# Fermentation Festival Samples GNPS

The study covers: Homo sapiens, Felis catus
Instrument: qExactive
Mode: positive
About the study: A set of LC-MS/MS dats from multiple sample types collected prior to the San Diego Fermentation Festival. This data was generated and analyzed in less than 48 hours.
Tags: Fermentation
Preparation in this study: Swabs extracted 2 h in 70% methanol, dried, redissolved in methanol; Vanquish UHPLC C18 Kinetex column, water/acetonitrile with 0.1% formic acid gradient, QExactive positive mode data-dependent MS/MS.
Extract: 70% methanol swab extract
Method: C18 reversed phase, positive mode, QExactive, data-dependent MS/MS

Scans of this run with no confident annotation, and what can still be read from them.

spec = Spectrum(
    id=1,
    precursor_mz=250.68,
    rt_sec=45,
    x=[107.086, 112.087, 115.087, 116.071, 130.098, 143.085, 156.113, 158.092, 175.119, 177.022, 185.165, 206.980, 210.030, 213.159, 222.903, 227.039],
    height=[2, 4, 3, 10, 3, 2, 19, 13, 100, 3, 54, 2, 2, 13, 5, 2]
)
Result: No confident match or formula.

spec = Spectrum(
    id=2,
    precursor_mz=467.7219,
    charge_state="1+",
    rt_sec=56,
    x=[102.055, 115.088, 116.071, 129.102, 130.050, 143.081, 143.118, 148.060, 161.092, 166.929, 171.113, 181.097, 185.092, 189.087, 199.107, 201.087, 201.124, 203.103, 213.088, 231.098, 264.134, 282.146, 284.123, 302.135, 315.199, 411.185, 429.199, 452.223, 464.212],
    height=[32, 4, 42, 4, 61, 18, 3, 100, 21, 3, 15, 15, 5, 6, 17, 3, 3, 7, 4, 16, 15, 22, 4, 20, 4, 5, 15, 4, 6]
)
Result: Low-mass fragments fit 171.113 C8H15N2O2+, 161.092 C6H13N2O3+, 143.081 C6H11N2O2+, 130.050 C5H8NO3+, 116.071 C5H10NO2+, 102.055 C4H8NO2+.

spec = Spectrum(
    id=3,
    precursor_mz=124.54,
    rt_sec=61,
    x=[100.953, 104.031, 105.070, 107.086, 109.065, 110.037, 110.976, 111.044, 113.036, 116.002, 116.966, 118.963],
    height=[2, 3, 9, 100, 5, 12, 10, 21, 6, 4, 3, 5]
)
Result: Unassigned.

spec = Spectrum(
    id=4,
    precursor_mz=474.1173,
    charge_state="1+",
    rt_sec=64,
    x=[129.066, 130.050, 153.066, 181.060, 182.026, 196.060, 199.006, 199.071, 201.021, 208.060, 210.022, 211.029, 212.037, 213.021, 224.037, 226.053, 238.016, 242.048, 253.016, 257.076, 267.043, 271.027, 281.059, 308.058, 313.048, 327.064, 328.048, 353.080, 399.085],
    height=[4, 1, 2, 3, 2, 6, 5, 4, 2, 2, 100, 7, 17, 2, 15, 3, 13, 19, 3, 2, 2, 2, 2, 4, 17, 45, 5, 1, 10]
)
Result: Unassigned.

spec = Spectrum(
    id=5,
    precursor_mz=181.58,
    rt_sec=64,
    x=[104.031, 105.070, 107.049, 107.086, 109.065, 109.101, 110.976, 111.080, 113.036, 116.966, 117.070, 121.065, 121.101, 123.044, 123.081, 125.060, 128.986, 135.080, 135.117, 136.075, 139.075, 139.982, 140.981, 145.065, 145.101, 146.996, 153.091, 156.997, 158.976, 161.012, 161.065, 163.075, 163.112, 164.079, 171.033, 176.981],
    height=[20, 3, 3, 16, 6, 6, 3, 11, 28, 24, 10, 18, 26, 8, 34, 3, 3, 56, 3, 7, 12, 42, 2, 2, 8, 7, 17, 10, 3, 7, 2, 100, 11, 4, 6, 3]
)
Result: Unassigned.

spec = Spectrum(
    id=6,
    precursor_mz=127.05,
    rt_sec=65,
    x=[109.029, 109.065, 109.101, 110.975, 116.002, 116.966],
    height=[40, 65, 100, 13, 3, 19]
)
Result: Unknown.

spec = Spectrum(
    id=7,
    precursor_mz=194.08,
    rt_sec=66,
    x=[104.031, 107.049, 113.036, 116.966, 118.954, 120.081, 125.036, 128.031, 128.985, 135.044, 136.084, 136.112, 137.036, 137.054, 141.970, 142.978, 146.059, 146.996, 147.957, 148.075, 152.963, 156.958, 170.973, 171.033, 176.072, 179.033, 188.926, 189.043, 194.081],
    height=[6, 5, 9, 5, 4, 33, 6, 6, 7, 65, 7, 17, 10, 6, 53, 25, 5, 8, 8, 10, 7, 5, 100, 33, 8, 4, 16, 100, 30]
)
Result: Low-mass fragments fit 120.081 C8H10N+.

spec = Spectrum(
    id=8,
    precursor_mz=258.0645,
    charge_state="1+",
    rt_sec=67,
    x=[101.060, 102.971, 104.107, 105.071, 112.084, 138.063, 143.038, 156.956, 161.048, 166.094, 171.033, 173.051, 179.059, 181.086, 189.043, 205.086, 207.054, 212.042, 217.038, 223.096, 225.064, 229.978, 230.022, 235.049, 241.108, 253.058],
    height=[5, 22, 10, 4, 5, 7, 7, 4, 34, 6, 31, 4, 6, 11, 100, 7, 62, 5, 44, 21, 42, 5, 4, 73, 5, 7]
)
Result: Low-mass fragments fit 104.107 C5H14NO+, 101.060 C5H9O2+.

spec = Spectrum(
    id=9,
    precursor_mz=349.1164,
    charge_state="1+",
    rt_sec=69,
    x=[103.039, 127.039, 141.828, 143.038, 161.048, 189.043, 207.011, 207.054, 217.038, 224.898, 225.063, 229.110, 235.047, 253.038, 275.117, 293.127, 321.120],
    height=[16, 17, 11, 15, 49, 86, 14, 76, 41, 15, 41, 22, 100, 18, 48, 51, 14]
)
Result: Probably not a sample metabolite as such: calcium adduct ion, CaC13H25O8+. (p = 0.61)

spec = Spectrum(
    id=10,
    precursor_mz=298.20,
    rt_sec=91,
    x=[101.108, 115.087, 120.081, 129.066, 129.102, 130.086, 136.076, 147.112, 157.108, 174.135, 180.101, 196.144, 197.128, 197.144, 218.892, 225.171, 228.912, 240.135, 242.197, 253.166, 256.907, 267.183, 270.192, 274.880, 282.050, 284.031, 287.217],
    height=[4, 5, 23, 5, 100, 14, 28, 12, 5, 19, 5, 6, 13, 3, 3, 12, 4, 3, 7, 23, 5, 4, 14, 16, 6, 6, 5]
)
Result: Low-mass fragments fit 157.108 C6H13N4O+, 147.112 C6H15N2O2+, 136.076 C8H10NO+, 130.086 C6H12NO2+, 120.081 C8H10N+.

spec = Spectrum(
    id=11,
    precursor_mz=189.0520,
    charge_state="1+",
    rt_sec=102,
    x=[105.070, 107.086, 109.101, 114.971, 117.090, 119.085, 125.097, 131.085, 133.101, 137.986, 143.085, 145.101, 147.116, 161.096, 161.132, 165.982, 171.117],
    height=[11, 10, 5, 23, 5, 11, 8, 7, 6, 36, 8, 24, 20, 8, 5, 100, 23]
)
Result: Low-mass fragments fit 105.070 C8H9+.

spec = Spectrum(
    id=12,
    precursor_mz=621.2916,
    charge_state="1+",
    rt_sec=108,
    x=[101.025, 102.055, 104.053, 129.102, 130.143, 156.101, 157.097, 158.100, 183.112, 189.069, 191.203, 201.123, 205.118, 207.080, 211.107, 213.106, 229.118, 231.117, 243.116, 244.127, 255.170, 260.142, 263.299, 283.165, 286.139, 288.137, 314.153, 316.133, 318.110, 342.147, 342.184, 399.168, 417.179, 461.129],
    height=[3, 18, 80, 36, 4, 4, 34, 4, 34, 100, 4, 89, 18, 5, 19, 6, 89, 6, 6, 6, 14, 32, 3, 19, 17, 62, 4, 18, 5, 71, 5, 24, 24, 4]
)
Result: Low-mass fragments fit 157.097 C7H13N2O2+, 129.102 C6H13N2O+, 102.055 C4H8NO2+.

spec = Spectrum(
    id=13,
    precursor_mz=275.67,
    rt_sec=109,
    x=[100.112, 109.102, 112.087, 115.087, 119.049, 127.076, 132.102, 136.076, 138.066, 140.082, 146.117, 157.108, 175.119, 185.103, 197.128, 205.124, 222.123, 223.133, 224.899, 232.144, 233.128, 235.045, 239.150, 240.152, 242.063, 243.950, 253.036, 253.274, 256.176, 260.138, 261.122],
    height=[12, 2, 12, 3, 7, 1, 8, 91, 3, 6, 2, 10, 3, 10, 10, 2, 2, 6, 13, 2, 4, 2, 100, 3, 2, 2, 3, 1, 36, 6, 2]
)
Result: Unassigned.

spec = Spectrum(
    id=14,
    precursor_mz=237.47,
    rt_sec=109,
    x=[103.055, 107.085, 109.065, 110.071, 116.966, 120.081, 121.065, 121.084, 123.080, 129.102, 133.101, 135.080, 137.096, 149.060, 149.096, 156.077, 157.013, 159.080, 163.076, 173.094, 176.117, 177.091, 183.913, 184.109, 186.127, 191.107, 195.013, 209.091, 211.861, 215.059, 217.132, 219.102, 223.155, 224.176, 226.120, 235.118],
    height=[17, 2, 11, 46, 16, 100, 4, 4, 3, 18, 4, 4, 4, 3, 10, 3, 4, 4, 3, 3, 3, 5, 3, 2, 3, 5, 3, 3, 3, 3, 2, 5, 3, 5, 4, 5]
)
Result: Unknown.

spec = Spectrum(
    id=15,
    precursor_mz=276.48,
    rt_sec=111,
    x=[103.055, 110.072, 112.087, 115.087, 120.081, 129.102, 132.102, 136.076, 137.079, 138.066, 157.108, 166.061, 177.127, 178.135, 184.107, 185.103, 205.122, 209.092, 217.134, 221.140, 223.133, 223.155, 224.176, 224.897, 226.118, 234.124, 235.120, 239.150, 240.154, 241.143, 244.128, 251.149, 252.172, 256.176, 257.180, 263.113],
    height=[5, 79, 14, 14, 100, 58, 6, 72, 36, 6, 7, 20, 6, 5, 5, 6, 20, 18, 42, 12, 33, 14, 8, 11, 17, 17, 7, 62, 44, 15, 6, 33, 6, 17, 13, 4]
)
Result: No confident match or formula.

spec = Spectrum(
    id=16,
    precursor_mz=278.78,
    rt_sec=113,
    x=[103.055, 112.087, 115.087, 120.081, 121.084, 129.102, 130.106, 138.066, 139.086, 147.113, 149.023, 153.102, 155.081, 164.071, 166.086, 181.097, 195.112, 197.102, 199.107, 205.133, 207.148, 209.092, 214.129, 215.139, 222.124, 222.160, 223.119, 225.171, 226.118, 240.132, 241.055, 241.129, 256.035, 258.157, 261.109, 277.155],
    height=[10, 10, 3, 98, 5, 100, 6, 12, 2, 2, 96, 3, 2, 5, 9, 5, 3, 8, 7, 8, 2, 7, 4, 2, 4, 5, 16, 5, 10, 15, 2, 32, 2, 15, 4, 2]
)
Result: No annotation.
